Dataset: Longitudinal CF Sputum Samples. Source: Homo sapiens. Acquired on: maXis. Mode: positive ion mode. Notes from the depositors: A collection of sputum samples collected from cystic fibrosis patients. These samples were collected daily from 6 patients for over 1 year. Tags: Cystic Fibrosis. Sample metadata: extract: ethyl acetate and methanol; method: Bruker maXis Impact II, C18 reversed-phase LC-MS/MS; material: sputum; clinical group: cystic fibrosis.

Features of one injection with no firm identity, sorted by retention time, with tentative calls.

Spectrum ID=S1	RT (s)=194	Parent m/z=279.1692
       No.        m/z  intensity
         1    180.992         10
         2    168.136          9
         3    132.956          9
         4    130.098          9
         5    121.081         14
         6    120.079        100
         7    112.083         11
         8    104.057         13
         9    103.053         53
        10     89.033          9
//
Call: Ion C15H23N2O3+, likely [M+H]+ of C15H22N2O3; structure open. Class: Carboxylic acids and derivatives. Confidence 0.87.
Fragment ions: 168.136: C10H18NO+ (C5H5NO2 lost) | 120.079: C8H10N+ (C7H13NO3 lost) | 103.053: C8H7+ (C7H16N2O3 lost) | 89.033: C2H5N2O2+ (C13H18O lost)

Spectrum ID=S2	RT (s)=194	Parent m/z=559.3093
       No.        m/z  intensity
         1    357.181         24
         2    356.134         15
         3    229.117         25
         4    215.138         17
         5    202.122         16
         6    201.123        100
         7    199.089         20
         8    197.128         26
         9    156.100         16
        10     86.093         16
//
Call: Ion formula probably C24H43N6O9+. A better scan would help confirm this. Confidence 0.65.
Fragment ions: 215.138: C10H19N2O3+ | 202.122: C13H16NO+ | 201.123: C9H17N2O3+ | 197.128: C10H17N2O2+ | 156.100: C8H14NO2+

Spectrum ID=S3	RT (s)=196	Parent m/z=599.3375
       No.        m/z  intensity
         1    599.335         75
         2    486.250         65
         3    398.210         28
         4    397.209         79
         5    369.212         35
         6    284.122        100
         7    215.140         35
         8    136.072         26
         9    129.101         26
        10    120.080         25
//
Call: Ion C27H47N6O9+, likely [M+H]+ of C27H46N6O9; structure open. Confidence 0.77.
Fragment ions: 599.335: precursor | 486.250: C21H36N5O8+ (C6H11NO lost) | 397.209: C20H31NO7+• | 284.122: C12H18N3O5+ | 215.140: C13H17N3+• | 129.101: C6H13N2O+ | 120.080: C8H10N+

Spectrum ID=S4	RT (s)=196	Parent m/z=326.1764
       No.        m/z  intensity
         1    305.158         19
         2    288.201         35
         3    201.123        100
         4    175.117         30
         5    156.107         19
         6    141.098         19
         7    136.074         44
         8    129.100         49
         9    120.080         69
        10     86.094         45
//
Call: By mass alone: 120.080 C8H10N+. Commonly read as 120.080 (phenylalanine immonium), though other structures fit.

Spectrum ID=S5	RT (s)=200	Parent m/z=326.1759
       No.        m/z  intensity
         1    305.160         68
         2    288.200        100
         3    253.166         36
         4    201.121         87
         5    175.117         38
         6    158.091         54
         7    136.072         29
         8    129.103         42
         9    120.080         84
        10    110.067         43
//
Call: By mass alone: 120.080 C8H10N+. Commonly read as 120.080 (phenylalanine immonium), though other structures fit.

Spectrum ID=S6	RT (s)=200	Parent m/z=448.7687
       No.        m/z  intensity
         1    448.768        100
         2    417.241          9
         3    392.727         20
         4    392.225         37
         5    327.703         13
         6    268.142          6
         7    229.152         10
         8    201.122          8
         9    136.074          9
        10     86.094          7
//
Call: No annotation.

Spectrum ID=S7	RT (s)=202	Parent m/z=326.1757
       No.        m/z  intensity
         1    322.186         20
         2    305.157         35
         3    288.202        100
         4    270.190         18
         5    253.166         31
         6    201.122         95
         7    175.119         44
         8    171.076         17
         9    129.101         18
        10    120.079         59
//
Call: Not annotated.

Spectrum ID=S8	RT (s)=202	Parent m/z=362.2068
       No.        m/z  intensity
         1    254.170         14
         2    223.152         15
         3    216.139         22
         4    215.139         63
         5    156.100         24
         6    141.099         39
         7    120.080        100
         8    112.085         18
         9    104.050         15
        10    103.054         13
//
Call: Ion C19H28N3O4+, likely [M+H]+ of C19H27N3O4; structure open. Confidence 0.79.
Candidates, with the chance of each: Phe-Pro-Val, CC(C)C(NC(=O)C1CCCN1C(=O)C(N)Cc1ccccc1)C(=O)O as [M+H]+: 14% | Phe-Ile-Thr, CCC(C)C(NC(=O)C(N)Cc1ccccc1)C(=O)NC(C(=O)O)C(C)O as [M+H-H2O]+: 7% | other: 79%
Fragment ions: 215.139: C10H19N2O3+ (C9H9NO lost) | 156.100: C8H14NO2+ | 120.080: C8H10N+ | 104.050: C7H6N+ | 103.054: C8H7+

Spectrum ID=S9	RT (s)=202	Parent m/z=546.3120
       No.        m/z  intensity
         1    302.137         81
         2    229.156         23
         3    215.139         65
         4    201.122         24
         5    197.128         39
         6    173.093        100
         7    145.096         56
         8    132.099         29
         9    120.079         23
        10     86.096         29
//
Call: By mass alone: 145.096 C6H13N2O2+, 120.079 C8H10N+, 86.096 C5H12N+. Commonly read as 120.079 (phenylalanine immonium), 86.096 (leucine or isoleucine immonium), though other structures fit.

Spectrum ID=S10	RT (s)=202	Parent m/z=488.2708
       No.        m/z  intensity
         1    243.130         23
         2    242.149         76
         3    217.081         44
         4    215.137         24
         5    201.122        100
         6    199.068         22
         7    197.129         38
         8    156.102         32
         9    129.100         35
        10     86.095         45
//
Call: Ion C21H38N5O8+, likely [M+H]+ of C21H37N5O8; structure open. Confidence 0.87.
Fragment ions: 243.130: C9H17N5O3+• | 242.149: C11H20N3O3+ | 217.081: C8H13N2O5+ | 215.137: C10H19N2O3+ | 201.122: C9H17N2O3+ | 86.095: C5H12N+

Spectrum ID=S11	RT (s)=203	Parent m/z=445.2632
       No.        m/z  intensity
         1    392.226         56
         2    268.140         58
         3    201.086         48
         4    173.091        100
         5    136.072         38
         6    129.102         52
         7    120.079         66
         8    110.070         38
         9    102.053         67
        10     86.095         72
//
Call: Ion C20H37N4O7+, likely [M+H]+ of C20H36N4O7; structure open. A better scan would help confirm this. Confidence 0.82.
Fragment ions: 268.140: C13H20N2O4+• | 201.086: C8H13N2O4+ | 173.091: C7H13N2O3+ | 129.102: C6H13N2O+ | 110.070: C5H8N3+

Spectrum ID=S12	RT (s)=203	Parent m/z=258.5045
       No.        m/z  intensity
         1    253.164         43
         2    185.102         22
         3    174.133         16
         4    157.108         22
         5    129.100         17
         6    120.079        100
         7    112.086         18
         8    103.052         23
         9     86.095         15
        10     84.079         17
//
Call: Unknown.

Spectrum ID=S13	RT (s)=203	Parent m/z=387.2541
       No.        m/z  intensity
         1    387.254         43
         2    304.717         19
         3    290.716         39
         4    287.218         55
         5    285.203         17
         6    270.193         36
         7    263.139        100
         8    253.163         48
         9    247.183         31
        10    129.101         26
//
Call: Not annotated.

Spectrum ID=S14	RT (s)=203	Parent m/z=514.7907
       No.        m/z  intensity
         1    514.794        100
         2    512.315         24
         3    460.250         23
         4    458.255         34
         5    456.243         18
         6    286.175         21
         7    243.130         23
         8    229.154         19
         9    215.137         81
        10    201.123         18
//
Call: No annotation.

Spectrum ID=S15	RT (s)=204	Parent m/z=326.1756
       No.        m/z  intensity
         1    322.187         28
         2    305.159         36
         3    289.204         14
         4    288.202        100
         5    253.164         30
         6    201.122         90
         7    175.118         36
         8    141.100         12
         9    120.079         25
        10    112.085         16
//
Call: Unassigned.

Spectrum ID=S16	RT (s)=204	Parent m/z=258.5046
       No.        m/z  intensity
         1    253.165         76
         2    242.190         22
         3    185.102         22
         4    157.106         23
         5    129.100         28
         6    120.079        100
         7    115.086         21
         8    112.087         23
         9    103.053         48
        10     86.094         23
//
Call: Unknown.

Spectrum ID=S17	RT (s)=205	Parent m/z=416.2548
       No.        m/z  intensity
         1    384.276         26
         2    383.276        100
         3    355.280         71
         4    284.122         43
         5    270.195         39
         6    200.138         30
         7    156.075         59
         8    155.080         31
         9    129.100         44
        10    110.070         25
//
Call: Mass differences fit C6H10O4 to 270.195. By mass alone: 110.070 C5H8N3+. Commonly read as 110.070 (histidine immonium), though other structures fit.

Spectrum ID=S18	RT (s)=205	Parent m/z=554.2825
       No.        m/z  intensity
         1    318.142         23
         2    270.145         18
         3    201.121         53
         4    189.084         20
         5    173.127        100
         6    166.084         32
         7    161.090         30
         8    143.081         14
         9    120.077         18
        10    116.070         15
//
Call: Ion C25H40N5O9+, likely [M+H]+ of C25H39N5O9; structure open. Confidence 0.85.
Candidates for C25H39N5O9 [M+H]+, with the chance of each: CC(C)CC(NC(=O)C(N)CO)C(=O)NC(CO)C(=O)NC(C(=O)NC(Cc1ccccc1)C(=O)O)C(C)O (in silico): 7% | CCC(C)C(NC(=O)C(N)CO)C(=O)NC(CO)C(=O)NC(C(=O)NC(Cc1ccccc1)C(=O)O)C(C)O (in silico): 4% | other: 89%
Fragment ions: 318.142: C16H20N3O4+ | 173.127: C8H17N2O2+ | 166.084: C9H12NO2+ | 161.090: C6H13N2O3+ | 143.081: C6H11N2O2+ | 116.070: C5H10NO2+

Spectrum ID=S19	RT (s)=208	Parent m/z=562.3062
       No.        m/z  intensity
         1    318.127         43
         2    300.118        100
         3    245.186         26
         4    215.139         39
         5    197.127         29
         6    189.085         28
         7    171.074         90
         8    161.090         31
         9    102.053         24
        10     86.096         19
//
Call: Ion C24H44N5O10+, likely [M+H]+ of C24H43N5O10; structure open. Confidence 0.70.
Fragment ions: 318.127: C12H20N3O7+ | 245.186: C15H23N3+• | 215.139: C13H17N3+• | 197.127: C10H17N2O2+ | 189.085: C7H13N2O4+ | 171.074: C7H11N2O3+ | 86.096: C5H12N+

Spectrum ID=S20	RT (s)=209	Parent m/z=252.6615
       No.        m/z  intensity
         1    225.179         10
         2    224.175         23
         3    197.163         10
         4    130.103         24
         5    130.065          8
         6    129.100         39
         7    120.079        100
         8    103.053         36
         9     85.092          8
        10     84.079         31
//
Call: No annotation.

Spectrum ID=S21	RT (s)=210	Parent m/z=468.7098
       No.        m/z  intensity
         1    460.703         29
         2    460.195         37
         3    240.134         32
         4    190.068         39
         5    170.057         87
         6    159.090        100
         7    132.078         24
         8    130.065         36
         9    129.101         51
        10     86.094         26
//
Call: By mass alone: 159.090 C10H11N2+, 130.065 C9H8N+. Commonly read as 159.090 (tryptophan immonium), 130.065 (indole methylene), though other structures fit.

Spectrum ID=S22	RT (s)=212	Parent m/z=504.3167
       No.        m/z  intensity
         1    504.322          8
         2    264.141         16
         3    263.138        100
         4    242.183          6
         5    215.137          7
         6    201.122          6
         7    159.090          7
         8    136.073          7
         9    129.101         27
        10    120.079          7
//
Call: By mass alone: 159.090 C10H11N2+.

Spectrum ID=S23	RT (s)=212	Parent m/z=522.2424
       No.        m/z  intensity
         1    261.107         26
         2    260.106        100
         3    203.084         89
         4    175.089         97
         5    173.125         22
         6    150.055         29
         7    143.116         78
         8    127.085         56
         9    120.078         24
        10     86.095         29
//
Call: Ion formula probably C21H40N5O6S2+. Confidence 0.69.
Fragment ions: 175.089: C7H15N2OS+ | 143.116: C7H15N2O+ | 127.085: C6H11N2O+

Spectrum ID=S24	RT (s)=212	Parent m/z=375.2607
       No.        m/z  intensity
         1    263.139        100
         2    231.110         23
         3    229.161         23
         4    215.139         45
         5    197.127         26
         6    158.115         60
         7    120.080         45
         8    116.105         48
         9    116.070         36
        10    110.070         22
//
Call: By mass alone: 120.080 C8H10N+, 116.070 C5H10NO2+, 110.070 C5H8N3+. Commonly read as 120.080 (phenylalanine immonium), 110.070 (histidine immonium), though other structures fit.

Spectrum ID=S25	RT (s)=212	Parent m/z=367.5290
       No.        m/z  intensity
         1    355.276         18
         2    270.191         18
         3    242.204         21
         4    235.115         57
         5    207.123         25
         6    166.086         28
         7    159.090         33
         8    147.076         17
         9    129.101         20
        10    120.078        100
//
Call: By mass alone: 159.090 C10H11N2+. Commonly read as 159.090 (tryptophan immonium), though other structures fit.

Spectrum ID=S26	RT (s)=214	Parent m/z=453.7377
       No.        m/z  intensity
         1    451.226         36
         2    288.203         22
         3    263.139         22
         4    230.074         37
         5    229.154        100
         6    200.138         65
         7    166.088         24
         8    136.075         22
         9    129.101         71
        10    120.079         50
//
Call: By mass alone: 136.075 C8H10NO+, 120.079 C8H10N+. Commonly read as 136.075 (tyrosine immonium), 120.079 (phenylalanine immonium), though other structures fit.

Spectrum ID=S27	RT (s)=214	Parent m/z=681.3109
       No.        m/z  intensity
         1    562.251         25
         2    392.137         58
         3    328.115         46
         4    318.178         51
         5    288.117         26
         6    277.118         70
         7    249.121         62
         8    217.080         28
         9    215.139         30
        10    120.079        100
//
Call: Ion formula probably C30H45N6O12+. Confidence 0.67.
Fragment ions: 392.137: C13H22N5O9+ | 328.115: C18H18NO5+ | 288.117: C11H18N3O6+ | 249.121: C13H17N2O3+ | 217.080: C8H13N2O5+ | 215.139: C13H17N3+•

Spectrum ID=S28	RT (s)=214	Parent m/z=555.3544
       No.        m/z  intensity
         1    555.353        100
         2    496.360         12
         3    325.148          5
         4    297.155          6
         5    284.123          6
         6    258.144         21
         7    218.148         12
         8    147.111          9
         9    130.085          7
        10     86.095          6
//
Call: By mass alone: 147.111 C6H15N2O2+.

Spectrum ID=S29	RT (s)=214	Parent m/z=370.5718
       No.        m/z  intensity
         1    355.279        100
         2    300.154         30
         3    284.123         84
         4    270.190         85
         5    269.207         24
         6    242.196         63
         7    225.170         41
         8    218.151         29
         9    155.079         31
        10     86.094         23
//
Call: Unassigned.

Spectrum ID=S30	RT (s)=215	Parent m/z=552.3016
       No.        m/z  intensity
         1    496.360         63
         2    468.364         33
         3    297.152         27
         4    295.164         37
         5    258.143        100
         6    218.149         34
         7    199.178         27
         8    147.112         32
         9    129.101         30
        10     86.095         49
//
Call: Ion formula probably C26H42N5O8+. Confidence 0.56.
Fragment ions: 295.164: C15H23N2O4+ | 258.143: C11H20N3O4+ | 218.149: C9H20N3O3+ | 199.178: C11H23N2O+ | 147.112: C6H15N2O2+ | 129.101: C6H13N2O+ | 86.095: C5H12N+

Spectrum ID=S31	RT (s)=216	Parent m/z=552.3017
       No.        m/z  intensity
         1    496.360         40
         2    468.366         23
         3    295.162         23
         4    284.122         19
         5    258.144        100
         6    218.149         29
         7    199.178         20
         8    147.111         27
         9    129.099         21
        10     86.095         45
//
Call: Ion formula probably C26H42N5O8+. Confidence 0.56.
Fragment ions: 295.162: C15H23N2O4+ | 284.122: C12H18N3O5+ | 258.144: C11H20N3O4+ | 218.149: C9H20N3O3+ | 199.178: C11H23N2O+

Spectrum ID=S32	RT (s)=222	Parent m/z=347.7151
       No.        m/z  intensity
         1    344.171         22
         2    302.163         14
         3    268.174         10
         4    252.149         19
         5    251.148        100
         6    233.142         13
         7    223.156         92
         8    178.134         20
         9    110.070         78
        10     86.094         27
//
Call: By mass alone: 110.070 C5H8N3+. Commonly read as 110.070 (histidine immonium), though other structures fit.

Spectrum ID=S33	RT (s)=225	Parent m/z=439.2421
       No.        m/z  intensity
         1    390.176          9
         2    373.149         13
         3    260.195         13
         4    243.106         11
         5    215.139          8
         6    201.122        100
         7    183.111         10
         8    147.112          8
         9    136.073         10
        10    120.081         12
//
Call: Ion formula probably C22H35N2O7+. A better scan would help confirm this. Confidence 0.78.
Fragment ions: 215.139: C10H19N2O3+ | 201.122: C9H17N2O3+ | 183.111: C9H15N2O2+ | 147.112: C6H15N2O2+

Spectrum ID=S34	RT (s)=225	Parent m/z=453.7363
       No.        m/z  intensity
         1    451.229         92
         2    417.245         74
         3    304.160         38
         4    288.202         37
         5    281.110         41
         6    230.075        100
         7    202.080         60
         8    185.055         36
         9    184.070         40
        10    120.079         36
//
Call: By mass alone: 120.079 C8H10N+. Commonly read as 120.079 (phenylalanine immonium), though other structures fit.
